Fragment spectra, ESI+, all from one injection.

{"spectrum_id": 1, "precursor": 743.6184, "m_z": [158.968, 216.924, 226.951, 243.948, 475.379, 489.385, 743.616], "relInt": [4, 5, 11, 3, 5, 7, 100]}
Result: Best ion formula, uncertain: C47H83O6+. A better scan would help confirm this. RT 11.1 min.

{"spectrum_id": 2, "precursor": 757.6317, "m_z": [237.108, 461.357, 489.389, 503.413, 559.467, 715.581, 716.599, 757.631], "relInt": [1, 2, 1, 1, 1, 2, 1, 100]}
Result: Best ion formula, uncertain: C46H86NaO6+. RT 10.5 min.
Fragment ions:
  757.631 = C46H86NaO6+ precursor
  715.581 = C43H80NaO6+ (loss of C3H6)
  559.467 = C34H64NaO4+
  489.389 = C29H54NaO4+
  461.357 = C27H50NaO4+
  237.108 = C11H18NaO4+

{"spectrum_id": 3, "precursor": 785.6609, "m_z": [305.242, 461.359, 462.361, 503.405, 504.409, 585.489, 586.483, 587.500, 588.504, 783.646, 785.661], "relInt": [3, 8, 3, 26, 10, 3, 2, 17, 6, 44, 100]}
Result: Best ion formula, uncertain: C48H90NaO6+. A better scan would help confirm this. Confidence 0.60. RT 10.7 min.
Fragment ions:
  785.661 = C48H90NaO6+ precursor
  503.405 = C30H56NaO4+
  461.359 = C27H50NaO4+

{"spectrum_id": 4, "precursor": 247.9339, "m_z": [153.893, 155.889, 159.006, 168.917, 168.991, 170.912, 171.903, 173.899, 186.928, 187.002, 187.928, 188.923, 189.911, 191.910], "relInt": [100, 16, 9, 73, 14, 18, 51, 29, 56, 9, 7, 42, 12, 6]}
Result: Likely inorganic or metal-containing ion. Confidence 0.80. RT 12.0 min.

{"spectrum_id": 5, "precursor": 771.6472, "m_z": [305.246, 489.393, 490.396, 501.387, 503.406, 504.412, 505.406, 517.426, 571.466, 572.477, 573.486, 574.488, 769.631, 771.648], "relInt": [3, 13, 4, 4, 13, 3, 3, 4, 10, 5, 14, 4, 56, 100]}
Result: Best ion formula, uncertain: C47H88NaO6+. RT 10.9 min.

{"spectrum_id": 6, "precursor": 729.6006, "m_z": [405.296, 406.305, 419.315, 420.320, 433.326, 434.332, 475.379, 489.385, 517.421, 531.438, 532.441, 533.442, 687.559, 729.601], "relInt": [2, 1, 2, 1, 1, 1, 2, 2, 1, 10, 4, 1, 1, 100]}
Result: Best ion formula, uncertain: C46H81O6+. RT 10.9 min.
Fragment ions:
  729.601 = C46H81O6+ precursor
  531.438 = C34H59O4+
  517.421 = C33H57O4+
  419.315 = C26H43O4+

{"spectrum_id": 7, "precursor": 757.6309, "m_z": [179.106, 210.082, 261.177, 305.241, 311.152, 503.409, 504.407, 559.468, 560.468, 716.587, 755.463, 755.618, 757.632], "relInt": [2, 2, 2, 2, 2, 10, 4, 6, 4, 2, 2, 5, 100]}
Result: Best ion formula, uncertain: C46H86NaO6+. A better scan would help confirm this. RT 10.4 min.

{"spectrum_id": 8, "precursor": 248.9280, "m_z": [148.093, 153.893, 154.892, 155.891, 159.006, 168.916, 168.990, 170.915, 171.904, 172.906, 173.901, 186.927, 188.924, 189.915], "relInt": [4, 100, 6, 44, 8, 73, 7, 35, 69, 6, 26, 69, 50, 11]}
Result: Likely inorganic or metal-containing ion. Confidence 0.80. RT 11.6 min.

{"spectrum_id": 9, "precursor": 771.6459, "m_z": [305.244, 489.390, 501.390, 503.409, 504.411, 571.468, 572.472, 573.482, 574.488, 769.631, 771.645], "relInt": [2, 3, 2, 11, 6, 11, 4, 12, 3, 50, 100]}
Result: Best ion formula, uncertain: C47H88NaO6+. RT 10.9 min.

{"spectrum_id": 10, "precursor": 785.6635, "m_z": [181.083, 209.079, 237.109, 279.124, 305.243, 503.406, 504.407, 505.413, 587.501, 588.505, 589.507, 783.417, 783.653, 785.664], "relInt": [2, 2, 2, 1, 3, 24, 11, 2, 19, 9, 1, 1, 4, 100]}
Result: Best ion formula, uncertain: C48H90NaO6+. Confidence 0.51. RT 10.6 min.
Fragment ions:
  785.664 = C48H90NaO6+ precursor
  305.243 = C18H34NaO2+
  237.109 = C11H18NaO4+
  181.083 = C8H14NaO3+

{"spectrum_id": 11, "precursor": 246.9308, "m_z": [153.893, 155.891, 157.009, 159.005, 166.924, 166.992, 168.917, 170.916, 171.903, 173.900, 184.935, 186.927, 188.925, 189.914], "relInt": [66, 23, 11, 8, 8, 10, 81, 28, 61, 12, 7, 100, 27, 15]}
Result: Likely inorganic or metal-containing ion. Confidence 0.80. RT 11.6 min.

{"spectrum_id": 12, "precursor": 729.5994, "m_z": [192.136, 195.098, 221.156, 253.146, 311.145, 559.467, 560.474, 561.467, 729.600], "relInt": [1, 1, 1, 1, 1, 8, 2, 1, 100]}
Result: Best ion formula, uncertain: C46H81O6+. A better scan would help confirm this. RT 10.8 min.

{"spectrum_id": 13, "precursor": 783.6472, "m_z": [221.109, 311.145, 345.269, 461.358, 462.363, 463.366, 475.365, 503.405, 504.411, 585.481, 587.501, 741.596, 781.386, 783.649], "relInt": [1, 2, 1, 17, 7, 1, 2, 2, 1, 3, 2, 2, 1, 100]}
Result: Best ion formula, uncertain: C50H87O6+. A better scan would help confirm this. RT 10.8 min.

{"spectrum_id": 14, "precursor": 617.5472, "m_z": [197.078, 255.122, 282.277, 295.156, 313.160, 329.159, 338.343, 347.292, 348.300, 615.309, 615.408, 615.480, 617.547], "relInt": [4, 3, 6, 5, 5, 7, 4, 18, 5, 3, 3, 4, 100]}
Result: Best ion formula, uncertain: C38H74NaO4+. A better scan would help confirm this. RT 10.9 min.

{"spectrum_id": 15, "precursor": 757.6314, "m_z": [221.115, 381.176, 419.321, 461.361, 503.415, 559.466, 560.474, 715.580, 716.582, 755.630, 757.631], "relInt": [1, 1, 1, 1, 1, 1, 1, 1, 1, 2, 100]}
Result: Best ion formula, uncertain: C46H86NaO6+. A better scan would help confirm this. RT 10.5 min.

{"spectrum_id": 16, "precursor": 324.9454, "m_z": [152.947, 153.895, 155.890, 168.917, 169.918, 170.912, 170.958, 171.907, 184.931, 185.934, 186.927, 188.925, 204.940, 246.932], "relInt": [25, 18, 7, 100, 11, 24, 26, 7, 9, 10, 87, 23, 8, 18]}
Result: Likely inorganic or metal-containing ion. Confidence 0.80. RT 11.4 min.

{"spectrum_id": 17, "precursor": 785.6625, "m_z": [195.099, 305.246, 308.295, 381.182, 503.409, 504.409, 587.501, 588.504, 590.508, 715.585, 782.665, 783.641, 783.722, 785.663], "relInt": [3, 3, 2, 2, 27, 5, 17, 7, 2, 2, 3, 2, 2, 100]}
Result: Best ion formula, uncertain: C48H90NaO6+. Confidence 0.51. RT 10.5 min.
Fragment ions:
  785.663 = C48H90NaO6+ precursor
  503.409 = C32H55O4+
  305.246 = C20H33O2+
  195.099 = C9H16NaO3+

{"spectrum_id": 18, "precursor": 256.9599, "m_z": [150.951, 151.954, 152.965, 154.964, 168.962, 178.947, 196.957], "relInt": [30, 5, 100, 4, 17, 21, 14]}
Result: Likely inorganic or metal-containing ion. Confidence 0.80. RT 11.3 min.

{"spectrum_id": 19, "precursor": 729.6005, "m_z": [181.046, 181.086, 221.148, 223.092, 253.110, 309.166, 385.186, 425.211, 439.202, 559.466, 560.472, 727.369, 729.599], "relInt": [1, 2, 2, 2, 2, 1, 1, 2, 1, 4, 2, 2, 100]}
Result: Best ion formula, uncertain: C46H81O6+. A better scan would help confirm this. RT 10.7 min.

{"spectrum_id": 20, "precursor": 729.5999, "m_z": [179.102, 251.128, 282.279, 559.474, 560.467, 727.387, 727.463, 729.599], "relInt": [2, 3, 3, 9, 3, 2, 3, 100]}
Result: Best ion formula, uncertain: C46H81O6+. A better scan would help confirm this. RT 10.7 min.

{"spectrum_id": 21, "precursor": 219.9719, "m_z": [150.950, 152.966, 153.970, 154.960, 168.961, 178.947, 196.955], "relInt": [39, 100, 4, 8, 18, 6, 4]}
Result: Likely inorganic or metal-containing ion. Confidence 0.80. RT 11.3 min.

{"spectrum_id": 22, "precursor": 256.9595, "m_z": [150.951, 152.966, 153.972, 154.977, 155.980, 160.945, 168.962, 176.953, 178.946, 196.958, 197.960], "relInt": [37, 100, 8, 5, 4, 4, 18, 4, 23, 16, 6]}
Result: Likely inorganic or metal-containing ion. Confidence 0.80. RT 11.2 min.

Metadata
Instrument: maXis
Run type: standard
Material: synthetic acyl ester mixture with fatty acid C12:1
Method: LC-MS/MS, maXis Q-ToF, positive mode
Title: Synthetic mixtures of acyl esters
Accession: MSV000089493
